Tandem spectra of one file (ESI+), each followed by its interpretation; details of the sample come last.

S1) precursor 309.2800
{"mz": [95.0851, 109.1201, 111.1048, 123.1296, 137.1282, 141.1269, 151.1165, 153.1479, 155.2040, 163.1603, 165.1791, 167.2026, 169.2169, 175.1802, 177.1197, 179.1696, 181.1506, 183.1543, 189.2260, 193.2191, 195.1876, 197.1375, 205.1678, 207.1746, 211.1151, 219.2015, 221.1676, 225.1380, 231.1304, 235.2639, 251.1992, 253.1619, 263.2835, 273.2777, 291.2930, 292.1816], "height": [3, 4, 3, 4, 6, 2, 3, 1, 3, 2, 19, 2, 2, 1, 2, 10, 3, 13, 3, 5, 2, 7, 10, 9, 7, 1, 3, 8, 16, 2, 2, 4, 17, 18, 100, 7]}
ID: Ion formula C20H37O2+; adduct and structure open. A better scan would help confirm this. Some main peaks are unassigned, so the spectrum may be mixed. Eluted at 1686 s.

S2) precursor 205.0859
{"mz": [91.1289, 121.1009, 123.1168, 128.0643, 135.0800, 135.1165, 145.9135, 149.0961, 149.1317, 163.1109, 163.1484, 177.1244, 187.1099, 187.9962, 190.0774, 203.0861], "height": [5, 16, 7, 5, 100, 18, 5, 14, 23, 12, 8, 7, 11, 6, 9, 11], "assignment": ["", "C9H13+ (C3O3 lost)", "", "", "C9H11O+ (C3H2O2 lost)", "", "", "C10H13O+ (C2O2 lost)", "", "", "", "", "", "", "", ""]}
ID: Ion formula C12H13O3+; adduct and structure open. A better scan would help confirm this. Eluted at 1708 s.

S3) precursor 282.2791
{"mz": [95.0854, 97.0647, 97.1011, 100.0756, 107.0854, 109.1011, 111.0802, 111.1167, 114.0911, 121.1010, 123.1166, 125.0959, 125.1322, 128.1068, 135.1166, 137.1322, 139.1116, 142.1224, 149.1323, 151.1481, 153.1269, 156.1380, 163.1478, 167.1427, 170.1538, 177.1633, 184.1693, 191.1795, 198.1849, 212.2005, 226.2157, 247.2416, 252.2678, 264.2680, 265.2520, 282.2787], "height": [6, 2, 8, 3, 2, 5, 3, 6, 6, 4, 3, 2, 2, 5, 6, 2, 2, 3, 5, 1, 2, 3, 3, 1, 2, 3, 2, 2, 2, 2, 2, 17, 2, 2, 16, 100], "assignment": ["C7H11+ (C11H25NO lost)", "C6H9O+ (C12H27N lost)", "C7H13+ (C11H23NO lost)", "C5H10NO+ (C13H26 lost)", "C8H11+ (C10H25NO lost)", "C8H13+ (C10H23NO lost)", "C7H11O+ (C11H25N lost)", "C8H15+ (C10H21NO lost)", "C6H12NO+ (C12H24 lost)", "C9H13+ (C9H23NO lost)", "C9H15+ (C9H21NO lost)", "C8H13O+ (C10H23N lost)", "C9H17+ (C9H19NO lost)", "C7H14NO+ (C11H22 lost)", "C10H15+ (C8H21NO lost)", "C10H17+ (C8H19NO lost)", "C9H15O+ (C9H21N lost)", "C8H16NO+ (C10H20 lost)", "C11H17+ (C7H19NO lost)", "C11H19+ (C7H17NO lost)", "C10H17O+ (C8H19N lost)", "C9H18NO+ (C9H18 lost)", "", "C11H19O+ (C7H17N lost)", "C10H20NO+ (C8H16 lost)", "", "C11H22NO+ (C7H14 lost)", "", "C12H24NO+ (C6H12 lost)", "C13H26NO+ (C5H10 lost)", "C14H28NO+ (C4H8 lost)", "C18H31+ (H2O + NH3 lost)", "C17H34N+ (CH2O lost)", "C18H34N+ (H2O lost)", "C18H33O+ (NH3 lost)", "C18H36NO+ precursor"]}
ID: Tentatively the lipid FA 18:1 amide (C18H35NO, [M+H]+). Eluted at 1677 s.

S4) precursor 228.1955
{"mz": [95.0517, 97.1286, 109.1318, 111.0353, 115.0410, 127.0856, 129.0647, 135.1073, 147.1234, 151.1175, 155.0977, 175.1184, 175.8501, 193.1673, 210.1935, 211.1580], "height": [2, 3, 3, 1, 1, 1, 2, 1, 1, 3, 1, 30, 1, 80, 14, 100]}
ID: Ion formula C13H26NO2+; adduct and structure open. A better scan would help confirm this. Some main peaks are unassigned, so the spectrum may be mixed. Eluted at 1722 s.

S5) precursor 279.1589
{"mz": [95.0856, 107.0856, 109.1006, 111.0808, 149.0230, 167.0476, 235.1895], "height": [2, 1, 1, 2, 100, 1, 1], "assignment": ["", "", "", "", "C8H5O3+ (C8H18O lost)", "", ""]}
ID: Likely formula C16H22O4 ([M+H]+, ion C16H23O4+). Eluted at 1692 s.
Chance of each structure for C16H22O4 [M+H]+: Dibutyl phthalate, CCCCOC(=O)c1ccccc1C(=O)OCCCC, p=0.30; Diisobutyl phthalate, CC(C)COC(=O)c1ccccc1C(=O)OCC(C)C, p=0.07; MEHP, CCCCC(CC)COC(=O)c1ccccc1C(=O)O, p=0.05; none of these, p=0.58

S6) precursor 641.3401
{"mz": [91.0542, 105.0334, 115.0542, 117.0698, 129.0698, 131.0852, 167.0852, 181.1009, 191.0853, 193.1009, 205.1011, 207.1163, 217.1009, 219.1164, 295.1476, 297.1628, 321.1634], "height": [8, 14, 6, 74, 2, 1, 8, 5, 3, 100, 3, 6, 5, 6, 11, 4, 1], "assignment": ["C7H7+", "C7H5O+", "C9H7+", "C9H9+", "", "", "C13H11+", "C14H13+", "", "C15H13+", "", "C16H15+", "C17H13+", "C17H15+", "C23H19+", "", ""]}
ID: Ion formula probably C47H45O2+. Eluted at 1701 s.
Chance of each structure for C47H44O2 [M+H]+: O=C(CC(CC(CC(CC(CC(=O)c1ccccc1)c1ccccc1)c1ccccc1)c1ccccc1)c1ccccc1)c1ccccc1 (in silico), p=0.11; none of these, p=0.89

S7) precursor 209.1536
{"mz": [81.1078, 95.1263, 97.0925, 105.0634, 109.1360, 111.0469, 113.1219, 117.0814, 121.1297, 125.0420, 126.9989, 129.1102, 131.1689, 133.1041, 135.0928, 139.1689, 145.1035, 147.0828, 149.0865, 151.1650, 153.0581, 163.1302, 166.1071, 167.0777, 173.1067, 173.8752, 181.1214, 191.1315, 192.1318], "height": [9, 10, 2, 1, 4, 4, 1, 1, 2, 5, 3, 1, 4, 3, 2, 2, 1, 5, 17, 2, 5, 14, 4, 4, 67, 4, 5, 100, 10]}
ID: Ion formula C13H21O2+; adduct and structure open. A better scan would help confirm this. Some main peaks are unassigned, so the spectrum may be mixed. Eluted at 1727 s.

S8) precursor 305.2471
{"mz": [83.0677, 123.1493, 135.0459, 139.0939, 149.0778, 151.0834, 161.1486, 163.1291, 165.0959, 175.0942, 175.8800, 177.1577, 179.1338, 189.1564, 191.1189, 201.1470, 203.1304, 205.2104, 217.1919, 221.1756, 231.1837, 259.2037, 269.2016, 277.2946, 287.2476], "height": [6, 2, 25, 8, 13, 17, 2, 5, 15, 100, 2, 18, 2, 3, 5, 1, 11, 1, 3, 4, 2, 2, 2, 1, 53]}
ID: Ion formula C20H33O2+; adduct and structure open. A better scan would help confirm this. Some main peaks are unassigned, so the spectrum may be mixed. Eluted at 1730 s.

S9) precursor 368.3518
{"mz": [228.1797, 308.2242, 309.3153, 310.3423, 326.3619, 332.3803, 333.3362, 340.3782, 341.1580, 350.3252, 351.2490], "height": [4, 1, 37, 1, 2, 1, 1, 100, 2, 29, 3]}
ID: Ion formula probably C23H46NO2+. A better scan would help confirm this. Some main peaks are unassigned, so the spectrum may be mixed. Eluted at 1717 s.

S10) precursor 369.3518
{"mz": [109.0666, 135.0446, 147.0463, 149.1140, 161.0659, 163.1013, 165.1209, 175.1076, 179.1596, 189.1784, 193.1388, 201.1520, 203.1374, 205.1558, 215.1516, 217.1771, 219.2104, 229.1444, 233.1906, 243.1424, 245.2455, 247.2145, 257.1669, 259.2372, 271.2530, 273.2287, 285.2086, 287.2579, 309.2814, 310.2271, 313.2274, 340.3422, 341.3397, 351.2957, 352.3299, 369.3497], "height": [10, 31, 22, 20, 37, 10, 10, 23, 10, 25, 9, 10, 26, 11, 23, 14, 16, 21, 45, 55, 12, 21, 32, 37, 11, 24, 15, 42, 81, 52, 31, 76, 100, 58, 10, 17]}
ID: Ion formula probably C27H45+. A better scan would help confirm this. Some main peaks are unassigned, so the spectrum may be mixed. Eluted at 1698 s.

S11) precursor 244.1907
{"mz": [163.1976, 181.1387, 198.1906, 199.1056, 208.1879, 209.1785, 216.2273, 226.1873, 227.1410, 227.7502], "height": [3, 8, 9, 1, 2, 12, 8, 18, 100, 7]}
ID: Likely formula C13H25NO3 ([M+H]+, ion C13H26NO3+). Some main peaks are unassigned, so the spectrum may be mixed. Eluted at 1729 s.

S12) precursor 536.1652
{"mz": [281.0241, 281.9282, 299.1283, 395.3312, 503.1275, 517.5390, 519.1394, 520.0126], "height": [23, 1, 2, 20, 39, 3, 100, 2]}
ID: Reads as siloxane background ion. A better scan would help confirm this. Eluted at 1672 s.

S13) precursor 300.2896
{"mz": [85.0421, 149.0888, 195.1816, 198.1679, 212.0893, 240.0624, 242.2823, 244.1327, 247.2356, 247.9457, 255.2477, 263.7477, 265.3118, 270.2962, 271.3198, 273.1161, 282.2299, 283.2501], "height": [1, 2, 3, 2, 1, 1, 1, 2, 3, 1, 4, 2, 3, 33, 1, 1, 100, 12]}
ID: Ion formula C18H38NO2+; adduct and structure open. Some main peaks are unassigned, so the spectrum may be mixed. Eluted at 1700 s.

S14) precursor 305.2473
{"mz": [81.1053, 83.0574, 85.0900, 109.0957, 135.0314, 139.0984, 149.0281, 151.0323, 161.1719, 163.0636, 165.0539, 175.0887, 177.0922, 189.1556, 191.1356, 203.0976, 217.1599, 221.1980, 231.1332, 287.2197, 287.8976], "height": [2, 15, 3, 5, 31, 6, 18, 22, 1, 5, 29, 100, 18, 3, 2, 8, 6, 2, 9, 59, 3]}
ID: Ion formula C20H33O2+; adduct and structure open. A better scan would help confirm this. Some main peaks are unassigned, so the spectrum may be mixed. Eluted at 1663 s.

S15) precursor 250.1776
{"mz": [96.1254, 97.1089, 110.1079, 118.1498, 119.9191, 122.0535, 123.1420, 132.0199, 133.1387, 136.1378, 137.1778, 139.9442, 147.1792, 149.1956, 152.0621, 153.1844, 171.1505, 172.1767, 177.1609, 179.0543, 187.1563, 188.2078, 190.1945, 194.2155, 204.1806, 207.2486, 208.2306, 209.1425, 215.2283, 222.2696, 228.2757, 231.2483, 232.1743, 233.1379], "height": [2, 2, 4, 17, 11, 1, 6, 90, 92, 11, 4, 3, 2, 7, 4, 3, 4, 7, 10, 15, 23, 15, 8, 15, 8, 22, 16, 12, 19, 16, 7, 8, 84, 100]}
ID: Ion formula probably C13H25NNaO2+. This ion alone may not settle the call. Some main peaks are unassigned, so the spectrum may be mixed. Eluted at 1738 s.

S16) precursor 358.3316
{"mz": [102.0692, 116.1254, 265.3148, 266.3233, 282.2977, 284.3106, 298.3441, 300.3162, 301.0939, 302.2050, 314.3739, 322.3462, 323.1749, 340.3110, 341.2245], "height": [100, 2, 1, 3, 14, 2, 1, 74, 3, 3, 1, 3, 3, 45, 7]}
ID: Ion formula probably C21H44NO3+. Some main peaks are unassigned, so the spectrum may be mixed. Eluted at 1728 s.

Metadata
Source: Homo sapiens
Instrument: LTQ Orbitrap Velos
Extract: MPLEx chloroform/methanol, lipid phase
Treatment: icMERS-CoV infection
Material: primary human airway epithelial cells
Time: 0 h
Method: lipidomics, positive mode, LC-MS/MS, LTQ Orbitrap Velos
Project: Primary human airway epithelial cells lipidome response to an icMERS coronavirus
